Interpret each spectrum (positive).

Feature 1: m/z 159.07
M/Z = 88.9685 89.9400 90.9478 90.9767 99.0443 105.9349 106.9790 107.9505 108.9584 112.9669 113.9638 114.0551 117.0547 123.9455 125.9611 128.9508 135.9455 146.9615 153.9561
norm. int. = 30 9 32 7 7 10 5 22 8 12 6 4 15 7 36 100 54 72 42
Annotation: Likely inorganic or metal-containing ion. Observed at 0.5 min.

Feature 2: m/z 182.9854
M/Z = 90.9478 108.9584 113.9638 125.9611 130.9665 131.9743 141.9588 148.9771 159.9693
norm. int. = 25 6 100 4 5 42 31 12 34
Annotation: Probably not a sample metabolite as such: iron adduct ion, FeC5H7N2O2+. Observed at 0.5 min.

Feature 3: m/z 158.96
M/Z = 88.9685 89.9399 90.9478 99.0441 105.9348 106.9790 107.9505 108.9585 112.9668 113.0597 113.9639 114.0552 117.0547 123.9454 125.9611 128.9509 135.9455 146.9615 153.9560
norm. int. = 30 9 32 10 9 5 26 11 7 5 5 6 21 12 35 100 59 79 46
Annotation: Likely inorganic or metal-containing ion. Observed at 0.5 min.

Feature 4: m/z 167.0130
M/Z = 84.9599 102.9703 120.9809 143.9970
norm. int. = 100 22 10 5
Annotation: Likely inorganic or metal-containing ion. Observed at 0.5 min.

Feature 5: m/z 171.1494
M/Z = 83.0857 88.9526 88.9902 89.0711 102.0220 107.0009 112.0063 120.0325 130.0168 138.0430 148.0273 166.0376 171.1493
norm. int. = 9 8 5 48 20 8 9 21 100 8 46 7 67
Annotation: By mass alone: 89.0711 C3H9N2O+, 83.0857 C6H11+. Formula: undetermined. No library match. Observed at 0.5 min.

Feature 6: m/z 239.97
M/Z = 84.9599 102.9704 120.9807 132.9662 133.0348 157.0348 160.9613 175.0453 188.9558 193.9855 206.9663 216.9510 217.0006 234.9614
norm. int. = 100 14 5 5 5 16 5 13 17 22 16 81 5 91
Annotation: Likely inorganic or metal-containing ion. Observed at 0.5 min.

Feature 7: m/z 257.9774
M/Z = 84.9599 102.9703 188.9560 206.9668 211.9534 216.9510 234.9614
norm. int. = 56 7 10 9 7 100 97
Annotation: Likely inorganic or metal-containing ion. Observed at 0.6 min.

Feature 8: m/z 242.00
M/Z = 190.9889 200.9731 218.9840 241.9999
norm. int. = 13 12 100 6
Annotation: Likely inorganic or metal-containing ion. Observed at 0.6 min.

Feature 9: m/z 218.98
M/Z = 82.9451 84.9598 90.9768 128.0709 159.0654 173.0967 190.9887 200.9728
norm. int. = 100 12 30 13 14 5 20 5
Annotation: Likely inorganic or metal-containing ion. Observed at 0.6 min.

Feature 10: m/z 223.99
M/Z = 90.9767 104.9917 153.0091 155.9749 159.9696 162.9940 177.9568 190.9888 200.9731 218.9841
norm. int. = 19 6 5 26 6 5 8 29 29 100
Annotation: Likely inorganic or metal-containing ion. Observed at 0.6 min.

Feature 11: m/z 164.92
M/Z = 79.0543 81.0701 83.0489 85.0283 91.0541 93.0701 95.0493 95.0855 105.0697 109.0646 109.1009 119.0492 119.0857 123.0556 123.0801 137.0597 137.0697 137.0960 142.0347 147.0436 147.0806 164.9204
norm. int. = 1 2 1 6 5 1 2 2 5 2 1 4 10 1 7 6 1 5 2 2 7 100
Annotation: Formula: undetermined. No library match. Observed at 0.6 min.

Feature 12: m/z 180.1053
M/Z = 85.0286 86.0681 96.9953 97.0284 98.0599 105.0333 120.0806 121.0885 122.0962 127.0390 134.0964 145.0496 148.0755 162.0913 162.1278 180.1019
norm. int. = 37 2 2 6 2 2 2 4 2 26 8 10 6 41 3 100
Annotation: Formula: undetermined. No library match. Observed at 0.6 min.

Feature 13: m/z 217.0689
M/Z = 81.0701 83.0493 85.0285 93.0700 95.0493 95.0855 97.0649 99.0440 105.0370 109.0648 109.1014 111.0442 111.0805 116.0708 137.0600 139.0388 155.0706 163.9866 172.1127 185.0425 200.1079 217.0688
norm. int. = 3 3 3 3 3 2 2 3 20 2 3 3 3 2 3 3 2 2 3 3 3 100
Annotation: By mass alone: 139.0388 C7H7O3+, 111.0805 C7H11O+, 111.0442 C6H7O2+, 109.0648 C7H9O+, 99.0440 C5H7O2+, 97.0649 C6H9O+, 95.0493 C6H7O+, 93.0700 C7H9+, 85.0285 C4H5O2+, 81.0701 C6H9+. Formula: undetermined. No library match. Observed at 0.6 min.

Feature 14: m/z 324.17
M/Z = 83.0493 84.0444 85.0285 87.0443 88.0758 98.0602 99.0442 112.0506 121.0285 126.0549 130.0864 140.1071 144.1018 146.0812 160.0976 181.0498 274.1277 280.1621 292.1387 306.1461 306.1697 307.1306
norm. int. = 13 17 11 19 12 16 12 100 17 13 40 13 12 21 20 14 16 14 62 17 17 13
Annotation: By mass alone: 146.0812 C6H12NO3+, 144.1018 C7H14NO2+, 140.1071 C8H14NO+, 130.0864 C6H12NO2+, 126.0549 C6H8NO2+, 112.0506 C4H6N3O+, 99.0442 C5H7O2+, 98.0602 C5H8NO+, 88.0758 C4H10NO+, 87.0443 C4H7O2+, 85.0285 C4H5O2+, 84.0444 C4H6NO+, 83.0493 C5H7O+. Possible markers: 84.0444 (glutamate or glutamine fragment). Formula: undetermined. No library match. Observed at 0.6 min.

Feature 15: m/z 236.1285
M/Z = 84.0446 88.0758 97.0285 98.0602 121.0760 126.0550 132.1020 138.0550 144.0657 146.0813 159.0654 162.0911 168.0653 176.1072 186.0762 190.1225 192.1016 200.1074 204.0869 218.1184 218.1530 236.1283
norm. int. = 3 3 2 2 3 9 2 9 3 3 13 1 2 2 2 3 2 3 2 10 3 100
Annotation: By mass alone: 168.0653 C8H10NO3+, 162.0911 C10H12NO+, 144.0657 C6H10NO3+, 138.0550 C7H8NO2+, 126.0550 C6H8NO2+, 98.0602 C5H8NO+, 97.0285 C5H5O2+, 88.0758 C4H10NO+, 84.0446 C4H6NO+. Possible markers: 84.0446 (glutamate or glutamine fragment). Formula: undetermined. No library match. Observed at 0.7 min.

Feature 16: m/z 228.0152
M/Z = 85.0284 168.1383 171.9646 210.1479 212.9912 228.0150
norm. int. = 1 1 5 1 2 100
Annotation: By mass alone: 85.0284 C4H5O2+. Formula: undetermined. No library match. Observed at 0.7 min.

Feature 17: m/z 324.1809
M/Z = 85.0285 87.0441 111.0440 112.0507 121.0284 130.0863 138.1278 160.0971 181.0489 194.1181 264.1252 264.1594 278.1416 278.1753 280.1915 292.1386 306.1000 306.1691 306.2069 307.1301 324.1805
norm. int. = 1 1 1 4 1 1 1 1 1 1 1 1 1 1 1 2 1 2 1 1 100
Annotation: By mass alone: 160.0971 C7H14NO3+, 138.1278 C9H16N+, 130.0863 C6H12NO2+, 112.0507 C4H6N3O+, 111.0440 C6H7O2+, 87.0441 C4H7O2+, 85.0285 C4H5O2+. Formula: undetermined. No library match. Observed at 0.7 min.

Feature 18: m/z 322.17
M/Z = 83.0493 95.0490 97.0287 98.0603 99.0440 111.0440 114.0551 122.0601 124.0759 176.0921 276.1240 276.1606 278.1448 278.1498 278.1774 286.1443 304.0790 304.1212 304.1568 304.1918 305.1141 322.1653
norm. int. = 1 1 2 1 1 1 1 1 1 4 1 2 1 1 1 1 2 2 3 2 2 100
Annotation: By mass alone: 124.0759 C7H10NO+, 122.0601 C7H8NO+, 114.0551 C5H8NO2+, 111.0440 C6H7O2+, 99.0440 C5H7O2+, 98.0603 C5H8NO+, 97.0287 C5H5O2+, 95.0490 C6H7O+, 83.0493 C5H7O+. Formula: undetermined. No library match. Observed at 0.7 min.

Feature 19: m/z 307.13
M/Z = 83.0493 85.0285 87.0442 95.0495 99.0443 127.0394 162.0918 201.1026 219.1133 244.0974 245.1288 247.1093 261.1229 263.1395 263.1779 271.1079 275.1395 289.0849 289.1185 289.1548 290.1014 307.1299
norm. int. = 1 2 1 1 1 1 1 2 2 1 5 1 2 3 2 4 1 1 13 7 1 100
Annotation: By mass alone: 127.0394 C6H7O3+, 99.0443 C5H7O2+, 95.0495 C6H7O+, 87.0442 C4H7O2+, 85.0285 C4H5O2+, 83.0493 C5H7O+. Formula: undetermined. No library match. Observed at 0.7 min.

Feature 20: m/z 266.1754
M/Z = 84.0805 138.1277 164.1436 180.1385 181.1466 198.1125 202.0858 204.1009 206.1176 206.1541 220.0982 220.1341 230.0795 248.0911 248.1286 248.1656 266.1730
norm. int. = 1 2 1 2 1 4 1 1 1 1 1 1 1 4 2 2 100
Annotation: By mass alone: 164.1436 C11H18N+, 138.1277 C9H16N+, 84.0805 C5H10N+. Formula: undetermined. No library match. Observed at 0.7 min.

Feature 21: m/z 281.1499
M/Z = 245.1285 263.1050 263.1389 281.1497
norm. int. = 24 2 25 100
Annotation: Formula: undetermined. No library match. Observed at 0.7 min.

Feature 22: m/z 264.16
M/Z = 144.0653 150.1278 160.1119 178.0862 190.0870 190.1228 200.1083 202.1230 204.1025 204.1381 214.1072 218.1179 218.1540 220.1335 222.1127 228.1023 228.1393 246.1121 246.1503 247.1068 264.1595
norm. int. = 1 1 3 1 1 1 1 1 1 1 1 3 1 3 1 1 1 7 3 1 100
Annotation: By mass alone: 160.1119 C11H14N+, 150.1278 C10H16N+, 144.0653 C6H10NO3+. Formula: undetermined. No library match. Observed at 0.7 min.

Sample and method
Source given for the study: environmental samples
Acquired on: Q Exactive
Setting: coral reef, Moorea
Extract: solid-phase extraction (PPL)
Material: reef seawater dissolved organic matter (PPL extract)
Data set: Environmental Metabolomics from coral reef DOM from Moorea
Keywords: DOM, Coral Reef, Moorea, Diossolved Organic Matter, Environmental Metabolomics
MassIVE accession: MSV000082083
